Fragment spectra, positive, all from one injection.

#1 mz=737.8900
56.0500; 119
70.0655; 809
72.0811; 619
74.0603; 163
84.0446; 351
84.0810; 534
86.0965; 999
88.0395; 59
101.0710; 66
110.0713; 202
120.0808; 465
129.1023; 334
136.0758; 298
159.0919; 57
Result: By mass alone: 159.0919 C10H11N2+, 136.0758 C8H10NO+, 129.1023 C6H13N2O+, 120.0808 C8H10N+, 110.0713 C5H8N3+, 101.0710 C4H9N2O+, 88.0395 C3H6NO2+, 86.0965 C5H12N+, 84.0810 C5H10N+, 84.0446 C4H6NO+, 74.0603 C3H8NO+, 72.0811 C4H10N+, 70.0655 C4H8N+, 56.0500 C3H6N+. Often a marker: 136.0758 (tyrosine immonium), 120.0808 (phenylalanine immonium), 110.0713 (histidine immonium); isomers are possible. It comes off at 294 s.

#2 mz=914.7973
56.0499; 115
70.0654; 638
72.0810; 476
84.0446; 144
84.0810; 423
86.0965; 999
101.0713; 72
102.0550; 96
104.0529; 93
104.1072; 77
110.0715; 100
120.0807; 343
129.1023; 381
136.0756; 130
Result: By mass alone: 136.0756 C8H10NO+, 129.1023 C6H13N2O+, 120.0807 C8H10N+, 110.0715 C5H8N3+, 104.1072 C5H14NO+, 102.0550 C4H8NO2+, 101.0713 C4H9N2O+, 86.0965 C5H12N+, 84.0810 C5H10N+, 84.0446 C4H6NO+, 72.0810 C4H10N+, 70.0654 C4H8N+, 56.0499 C3H6N+. Often a marker: 120.0807 (phenylalanine immonium), 86.0965 (leucine or isoleucine immonium), 84.0810 (lysine or pipecolate immonium); isomers are possible. It comes off at 360 s.

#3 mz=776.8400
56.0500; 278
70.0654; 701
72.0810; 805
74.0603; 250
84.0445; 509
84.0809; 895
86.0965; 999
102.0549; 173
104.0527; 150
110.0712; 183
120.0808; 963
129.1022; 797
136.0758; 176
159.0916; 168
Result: By mass alone: 159.0916 C10H11N2+, 136.0758 C8H10NO+, 129.1022 C6H13N2O+, 120.0808 C8H10N+, 110.0712 C5H8N3+, 102.0549 C4H8NO2+, 86.0965 C5H12N+, 84.0809 C5H10N+, 84.0445 C4H6NO+, 74.0603 C3H8NO+, 72.0810 C4H10N+, 70.0654 C4H8N+, 56.0500 C3H6N+. Often a marker: 159.0916 (tryptophan immonium), 136.0758 (tyrosine immonium), 120.0808 (phenylalanine immonium); isomers are possible. It comes off at 254 s.

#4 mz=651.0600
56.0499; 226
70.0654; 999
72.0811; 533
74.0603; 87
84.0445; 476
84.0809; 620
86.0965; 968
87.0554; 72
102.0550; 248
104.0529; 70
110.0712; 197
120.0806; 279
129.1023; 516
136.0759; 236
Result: By mass alone: 136.0759 C8H10NO+, 129.1023 C6H13N2O+, 120.0806 C8H10N+, 110.0712 C5H8N3+, 102.0550 C4H8NO2+, 87.0554 C3H7N2O+, 86.0965 C5H12N+, 84.0809 C5H10N+, 84.0445 C4H6NO+, 74.0603 C3H8NO+, 72.0811 C4H10N+, 70.0654 C4H8N+, 56.0499 C3H6N+. Often a marker: 136.0759 (tyrosine immonium), 120.0806 (phenylalanine immonium), 110.0712 (histidine immonium); isomers are possible. It comes off at 276 s.

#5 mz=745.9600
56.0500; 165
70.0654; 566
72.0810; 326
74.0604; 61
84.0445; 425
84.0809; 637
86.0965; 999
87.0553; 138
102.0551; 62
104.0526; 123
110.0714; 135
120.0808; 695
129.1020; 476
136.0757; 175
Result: By mass alone: 136.0757 C8H10NO+, 129.1020 C6H13N2O+, 120.0808 C8H10N+, 110.0714 C5H8N3+, 102.0551 C4H8NO2+, 87.0553 C3H7N2O+, 86.0965 C5H12N+, 84.0809 C5H10N+, 84.0445 C4H6NO+, 74.0604 C3H8NO+, 72.0810 C4H10N+, 70.0654 C4H8N+, 56.0500 C3H6N+. Often a marker: 136.0757 (tyrosine immonium), 120.0808 (phenylalanine immonium), 86.0965 (leucine or isoleucine immonium); isomers are possible. It comes off at 254 s.

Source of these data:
Source: Mus musculus
Instrument: Q Exactive
Extract: methanol-water (1:1)
Material: duodenum
Method: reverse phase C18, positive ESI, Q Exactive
Data set: ABX 3D Mouse Plates 1-16
